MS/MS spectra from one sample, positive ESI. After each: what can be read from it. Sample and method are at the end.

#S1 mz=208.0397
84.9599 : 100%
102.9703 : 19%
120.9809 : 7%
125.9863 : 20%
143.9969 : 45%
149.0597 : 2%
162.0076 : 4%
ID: Reads as calcium adduct ion (CaC7H10N3O2+). Estimated probability 0.80. Eluted at 365 s.

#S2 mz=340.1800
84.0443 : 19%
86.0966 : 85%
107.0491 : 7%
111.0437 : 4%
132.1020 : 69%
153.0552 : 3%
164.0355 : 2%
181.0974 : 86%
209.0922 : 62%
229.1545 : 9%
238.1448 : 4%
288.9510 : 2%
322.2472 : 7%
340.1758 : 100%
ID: By mass alone: 86.0966 C5H12N+, 84.0443 C4H6NO+. Eluted at 367 s.

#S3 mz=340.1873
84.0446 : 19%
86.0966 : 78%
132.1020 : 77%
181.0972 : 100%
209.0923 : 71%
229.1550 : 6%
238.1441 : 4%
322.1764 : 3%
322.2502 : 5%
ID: Likely formula C16H25N3O5 ([M+H]+, ion C16H26N3O5+). Estimated probability 0.74. Eluted at 368 s.
Fragment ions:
  m/z 84.0446 C4H6NO+
  m/z 86.0966 C5H12N+
  m/z 132.1020 C6H14NO2+
  m/z 181.0972 C9H13N2O2+
  m/z 209.0923 C10H13N2O3+
  m/z 229.1550 C11H21N2O3+
  m/z 238.1441 C13H20NO3+
Ranked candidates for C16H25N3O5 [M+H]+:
  CC(C)CC(NC(=O)C1CCCN1C(=O)C1CCC(=O)N1)C(=O)O (in silico): 0.08
  CCC(C)C(NC(=O)C1CCCN1C(=O)C1CCC(=O)N1)C(=O)O (in silico): 0.06
  not listed: 0.86

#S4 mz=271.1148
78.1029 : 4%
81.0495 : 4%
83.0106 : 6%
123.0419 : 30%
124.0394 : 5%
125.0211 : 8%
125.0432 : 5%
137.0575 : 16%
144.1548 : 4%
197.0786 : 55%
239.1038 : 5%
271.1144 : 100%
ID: Ion formula probably C11H20NaO6+. Estimated probability 0.52. Eluted at 369 s.
Fragment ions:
  m/z 83.0106 C2H4NaO2+
  m/z 123.0419 C5H8NaO2+
  m/z 125.0211 C4H6NaO3+
  m/z 137.0575 C6H10NaO2+
  m/z 197.0786 C8H14NaO4+ loss of C3H6O2
  m/z 271.1144 C11H20NaO6+ precursor

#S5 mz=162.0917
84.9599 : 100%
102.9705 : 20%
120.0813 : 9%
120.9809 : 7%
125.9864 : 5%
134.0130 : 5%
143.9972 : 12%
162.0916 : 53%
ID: Ion formula probably C10H12NO+. Some main peaks are unassigned, so the spectrum may be mixed. Eluted at 370 s.

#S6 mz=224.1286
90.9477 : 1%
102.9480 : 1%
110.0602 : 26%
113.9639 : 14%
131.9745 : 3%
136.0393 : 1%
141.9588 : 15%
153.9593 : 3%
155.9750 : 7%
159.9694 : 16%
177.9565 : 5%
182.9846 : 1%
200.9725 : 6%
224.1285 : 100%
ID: Ion formula probably C12H18NO3+. Eluted at 371 s.

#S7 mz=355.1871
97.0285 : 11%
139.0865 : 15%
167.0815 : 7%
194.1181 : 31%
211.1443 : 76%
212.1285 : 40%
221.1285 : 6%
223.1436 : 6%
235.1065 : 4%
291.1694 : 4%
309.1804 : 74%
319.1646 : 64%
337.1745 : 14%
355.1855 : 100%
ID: Likely formula C17H26N2O6 ([M+H]+, ion C17H27N2O6+). Estimated probability 0.84. Eluted at 378 s.
Fragment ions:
  m/z 97.0285 C5H5O2+
  m/z 139.0865 C7H11N2O+
  m/z 167.0815 C8H11N2O2+
  m/z 194.1181 C11H16NO2+
  m/z 211.1443 C11H19N2O2+
  m/z 212.1285 C11H18NO3+
  m/z 221.1285 C12H17N2O2+
  m/z 223.1436 C12H19N2O2+
  m/z 235.1065 C12H15N2O3+
  m/z 291.1694 C16H23N2O3+ loss of CH2O2 + H2O
  m/z 309.1804 C16H25N2O4+ loss of CH2O2
  m/z 319.1646 C17H23N2O4+ loss of 2 H2O
  m/z 337.1745 C17H25N2O5+ loss of H2O
  m/z 355.1855 C17H27N2O6+ precursor
Ranked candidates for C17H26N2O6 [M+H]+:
  CC(C)CC1C(=O)N2CCCC2C2(O)OC(C(=O)O)(C(C)C)C(=O)N12: 0.27
  not listed: 0.73

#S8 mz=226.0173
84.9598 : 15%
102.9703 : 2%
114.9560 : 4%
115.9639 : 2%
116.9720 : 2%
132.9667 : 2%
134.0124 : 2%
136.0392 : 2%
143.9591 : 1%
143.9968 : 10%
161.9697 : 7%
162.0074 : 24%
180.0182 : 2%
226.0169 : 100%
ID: Reads as calcium adduct ion (CaC3H12N3O4S+). Estimated probability 0.50. Eluted at 379 s.

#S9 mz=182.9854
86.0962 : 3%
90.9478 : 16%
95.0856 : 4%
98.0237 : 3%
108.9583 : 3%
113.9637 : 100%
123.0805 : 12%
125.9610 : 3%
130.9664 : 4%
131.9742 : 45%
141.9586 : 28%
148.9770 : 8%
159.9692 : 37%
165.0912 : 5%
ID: Reads as inorganic or metal-containing ion. Estimated probability 0.80. Eluted at 380 s.

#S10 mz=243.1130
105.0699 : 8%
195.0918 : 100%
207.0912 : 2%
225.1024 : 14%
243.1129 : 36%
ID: [M+H]+ of C14H14N2O2; best candidate, uncertain: Fusarindole C, OCCC(O)c1nccc2c1[nH]c1ccccc12. Estimated probability 0.67. Eluted at 381 s.
Fragment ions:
  m/z 105.0699 C8H9+
  m/z 195.0918 C13H11N2+ loss of CH4O2
  m/z 225.1024 C14H13N2O+ loss of H2O
  m/z 243.1129 C14H15N2O2+ precursor
Ranked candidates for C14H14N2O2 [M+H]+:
  Fusarindole C, OCCC(O)c1nccc2c1[nH]c1ccccc12: 0.67
  not listed: 0.33

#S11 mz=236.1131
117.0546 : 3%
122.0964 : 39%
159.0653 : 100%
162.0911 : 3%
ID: Ion formula probably C9H18NO6+. Estimated probability 0.69. Eluted at 382 s.
Fragment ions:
  m/z 159.0653 C7H11O4+ loss of C2H7NO2

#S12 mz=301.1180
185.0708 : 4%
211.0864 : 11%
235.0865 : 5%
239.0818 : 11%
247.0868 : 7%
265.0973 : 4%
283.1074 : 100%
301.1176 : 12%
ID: [M+H]+ of C16H16N2O4; best candidate, uncertain: 3,4,5-trihydroxy-1-(9H-pyrido[3,4-b]indol-1-yl)pentan-1-one, O=C(CC(O)C(O)CO)c1nccc2c1[nH]c1ccccc12. Class: Harmala alkaloids. Estimated probability 0.64. Eluted at 384 s.
Fragment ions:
  m/z 211.0864 C13H11N2O+ loss of C3H6O3
  m/z 235.0865 C15H11N2O+ loss of CH6O3
  m/z 239.0818 C14H11N2O2+ loss of C2H6O2
  m/z 247.0868 C16H11N2O+ loss of 3 H2O
  m/z 265.0973 C16H13N2O2+ loss of 2 H2O
  m/z 283.1074 C16H15N2O3+ loss of H2O
  m/z 301.1176 C16H17N2O4+ precursor
Ranked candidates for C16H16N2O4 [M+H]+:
  3,4,5-trihydroxy-1-(9H-pyrido[3,4-b]indol-1-yl)pentan-1-one, O=C(CC(O)C(O)CO)c1nccc2c1[nH]c1ccccc12: 0.64
  3,4,5-trihydroxy-2-(9H-pyrido[3,4-b]indol-1-yl)pentanal, O=CC(c1nccc2c1[nH]c1ccccc12)C(O)C(O)CO: 0.03
  not listed: 0.33

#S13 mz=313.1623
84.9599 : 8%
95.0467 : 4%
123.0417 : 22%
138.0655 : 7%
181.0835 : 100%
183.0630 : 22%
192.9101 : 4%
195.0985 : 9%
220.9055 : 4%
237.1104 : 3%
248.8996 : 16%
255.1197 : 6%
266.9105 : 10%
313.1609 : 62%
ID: Likely formula C14H26O6 ([M+Na]+, ion C14H26NaO6+). Estimated probability 0.75. Eluted at 385 s.
Fragment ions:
  m/z 123.0417 C5H8NaO2+
  m/z 181.0835 C8H14NaO3+
  m/z 183.0630 C7H12NaO4+
  m/z 195.0985 C9H16NaO3+
  m/z 255.1197 C11H20NaO5+ loss of C3H6O
  m/z 313.1609 C14H26NaO6+ precursor

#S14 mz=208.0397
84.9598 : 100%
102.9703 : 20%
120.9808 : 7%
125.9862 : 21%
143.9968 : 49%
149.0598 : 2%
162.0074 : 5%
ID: Reads as calcium adduct ion (CaC7H10N3O2+). Estimated probability 0.80. Eluted at 386 s.

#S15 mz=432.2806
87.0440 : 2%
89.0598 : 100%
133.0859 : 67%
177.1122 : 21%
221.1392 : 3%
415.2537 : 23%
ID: Likely Nonaethylene glycol, OCCOCCOCCOCCOCCOCCOCCOCCOCCO (C18H38O10, [M+NH4]+). Class: Organooxygen compounds. Estimated probability 0.88. Eluted at 387 s.
Fragment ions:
  m/z 89.0598 C4H9O2+ (*CCOCCO)
  m/z 133.0859 C6H13O3+ (*CCOCCOCCO)
  m/z 177.1122 C8H17O4+ (*CCOCCOCCOCCO)
  m/z 415.2537 C18H39O10+ loss of NH3
Ranked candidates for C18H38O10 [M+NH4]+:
  Nonaethylene glycol, OCCOCCOCCOCCOCCOCCOCCOCCOCCO: 0.88
  not listed: 0.12

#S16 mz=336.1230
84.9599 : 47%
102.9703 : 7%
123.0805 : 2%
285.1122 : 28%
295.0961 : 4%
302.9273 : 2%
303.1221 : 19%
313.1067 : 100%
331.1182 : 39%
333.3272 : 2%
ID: Reads as calcium adduct ion (CaC14H22N3O4+). Estimated probability 0.66. Eluted at 387 s.

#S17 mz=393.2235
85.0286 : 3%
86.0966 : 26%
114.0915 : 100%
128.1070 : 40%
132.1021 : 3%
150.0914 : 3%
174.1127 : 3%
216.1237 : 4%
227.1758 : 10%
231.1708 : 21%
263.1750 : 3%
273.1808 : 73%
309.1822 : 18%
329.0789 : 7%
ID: Likely formula C17H32N2O8 ([M+H]+, ion C17H33N2O8+). Estimated probability 0.74. Eluted at 387 s.
Fragment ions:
  m/z 86.0966 C5H12N+
  m/z 114.0915 C6H12NO+
  m/z 128.1070 C7H14NO+
  m/z 216.1237 C10H18NO4+
  m/z 227.1758 C12H23N2O2+
  m/z 231.1708 C11H23N2O3+
  m/z 273.1808 C13H25N2O4+
  m/z 309.1822 C16H25N2O4+ loss of CH8O4

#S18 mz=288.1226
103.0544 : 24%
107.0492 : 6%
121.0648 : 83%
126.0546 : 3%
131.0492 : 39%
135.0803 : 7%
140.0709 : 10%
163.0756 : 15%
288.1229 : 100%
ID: Ion formula probably C16H18NO4+. Estimated probability 0.78. Eluted at 389 s.
Fragment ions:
  m/z 103.0544 C8H7+
  m/z 107.0492 C7H7O+
  m/z 121.0648 C8H9O+
  m/z 131.0492 C9H7O+
  m/z 135.0803 C9H11O+
  m/z 140.0709 C7H10NO2+
  m/z 163.0756 C10H11O2+
  m/z 288.1229 C16H18NO4+ precursor

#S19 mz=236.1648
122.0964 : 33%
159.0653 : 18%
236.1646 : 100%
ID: Likely formula C14H21NO2 ([M+H]+, ion C14H22NO2+). Estimated probability 0.72. Eluted at 390 s.
Fragment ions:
  m/z 122.0964 C8H12N+
  m/z 236.1646 C14H22NO2+ precursor

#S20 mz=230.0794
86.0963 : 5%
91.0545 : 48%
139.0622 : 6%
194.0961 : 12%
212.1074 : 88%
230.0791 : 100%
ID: The ion is C11H13NNaO3+. This ion alone may not settle the call. Eluted at 391 s.

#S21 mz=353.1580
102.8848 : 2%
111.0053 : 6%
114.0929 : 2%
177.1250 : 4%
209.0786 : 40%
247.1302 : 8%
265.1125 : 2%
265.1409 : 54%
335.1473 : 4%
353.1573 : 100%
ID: Likely formula C16H26O7 ([M+Na]+, ion C16H26NaO7+). Estimated probability 0.83. Eluted at 392 s.
Fragment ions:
  m/z 111.0053 C3H4NaO3+
  m/z 177.1250 C10H18NaO+
  m/z 209.0786 C9H14NaO4+
  m/z 247.1302 C13H20NaO3+
  m/z 265.1409 C13H22NaO4+ loss of C3H4O3
  m/z 335.1473 C16H24NaO6+ loss of H2O
  m/z 353.1573 C16H26NaO7+ precursor

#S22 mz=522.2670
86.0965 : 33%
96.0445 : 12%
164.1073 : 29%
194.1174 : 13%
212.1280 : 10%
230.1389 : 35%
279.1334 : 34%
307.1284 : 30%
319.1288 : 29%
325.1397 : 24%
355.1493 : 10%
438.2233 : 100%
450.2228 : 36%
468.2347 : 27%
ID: Mass differences fit 3 H2O to 468.2347. By mass alone: 86.0965 C5H12N+. Eluted at 394 s.

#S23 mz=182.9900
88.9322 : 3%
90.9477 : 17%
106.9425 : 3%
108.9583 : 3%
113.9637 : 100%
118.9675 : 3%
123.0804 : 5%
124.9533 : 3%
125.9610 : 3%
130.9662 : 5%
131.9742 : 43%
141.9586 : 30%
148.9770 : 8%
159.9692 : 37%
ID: Reads as inorganic or metal-containing ion. Estimated probability 0.80. Eluted at 396 s.

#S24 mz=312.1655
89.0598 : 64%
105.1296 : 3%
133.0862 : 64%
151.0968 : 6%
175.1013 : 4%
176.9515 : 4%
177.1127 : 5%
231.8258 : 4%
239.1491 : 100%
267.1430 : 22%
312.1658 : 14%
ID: Tentative formulas, best first: C12H26NO8+ (82% of fragment height). If C12H26NO8+: assigned ions: 267.1430 C11H23O7+, 239.1491 C10H23O6+, 177.1127 C8H17O4+, 151.0968 C6H15O4+, 133.0862 C6H13O3+, 89.0598 C4H9O2+. Mass differences fit CH3NO to 267.1430. Eluted at 396 s.

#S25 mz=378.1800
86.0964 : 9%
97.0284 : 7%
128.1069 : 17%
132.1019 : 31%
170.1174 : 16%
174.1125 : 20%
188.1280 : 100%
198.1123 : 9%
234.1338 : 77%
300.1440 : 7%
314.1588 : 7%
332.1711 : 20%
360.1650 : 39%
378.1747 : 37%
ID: By mass alone: 86.0964 C5H12N+. Eluted at 398 s.

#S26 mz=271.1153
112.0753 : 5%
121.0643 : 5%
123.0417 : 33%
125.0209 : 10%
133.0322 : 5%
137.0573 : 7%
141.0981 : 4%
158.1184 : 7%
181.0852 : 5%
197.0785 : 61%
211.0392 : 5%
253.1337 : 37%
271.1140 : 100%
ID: Likely formula C11H20O6 ([M+Na]+, ion C11H20NaO6+). Estimated probability 0.84. Eluted at 398 s.
Fragment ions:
  m/z 121.0643 C8H9O+
  m/z 123.0417 C5H8NaO2+
  m/z 125.0209 C4H6NaO3+
  m/z 137.0573 C6H10NaO2+
  m/z 181.0852 C10H13O3+ loss of CH7NaO3
  m/z 197.0785 C8H14NaO4+ loss of C3H6O2
  m/z 271.1140 C11H20NaO6+ precursor

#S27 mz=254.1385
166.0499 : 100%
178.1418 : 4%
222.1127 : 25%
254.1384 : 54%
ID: Ion formula probably C13H20NO4+. Estimated probability 0.68. Eluted at 403 s.
Fragment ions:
  m/z 166.0499 C8H8NO3+ loss of C5H12O
  m/z 222.1127 C12H16NO3+ loss of CH4O
  m/z 254.1384 C13H20NO4+ precursor

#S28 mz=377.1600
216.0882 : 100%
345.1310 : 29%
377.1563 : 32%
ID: Likely formula C16H20N6O5 ([M+H]+, ion C16H21N6O5+). Estimated probability 0.72. Eluted at 404 s.
Fragment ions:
  m/z 345.1310 C15H17N6O4+ loss of CH4O
  m/z 377.1563 C16H21N6O5+ precursor
Ranked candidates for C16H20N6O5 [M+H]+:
  COC(=O)NC(CCc1c(C)nc2n(C)c3nc[nH]c3c(=O)n12)C(=O)OC: 0.46
  not listed: 0.54

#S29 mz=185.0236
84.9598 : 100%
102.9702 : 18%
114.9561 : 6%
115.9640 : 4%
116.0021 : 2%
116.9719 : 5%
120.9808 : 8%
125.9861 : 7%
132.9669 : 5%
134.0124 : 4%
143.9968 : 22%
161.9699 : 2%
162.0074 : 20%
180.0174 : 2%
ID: Reads as calcium adduct ion (CaC5H9N2O3+). Estimated probability 0.93. Eluted at 418 s.

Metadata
MS platform: Q-Exactive
Preparation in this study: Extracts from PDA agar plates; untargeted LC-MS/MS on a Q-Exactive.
Sample metadata: medium: PDA agar; run type: medium control
Study: Fusarium - Serratia Interaction
Tags: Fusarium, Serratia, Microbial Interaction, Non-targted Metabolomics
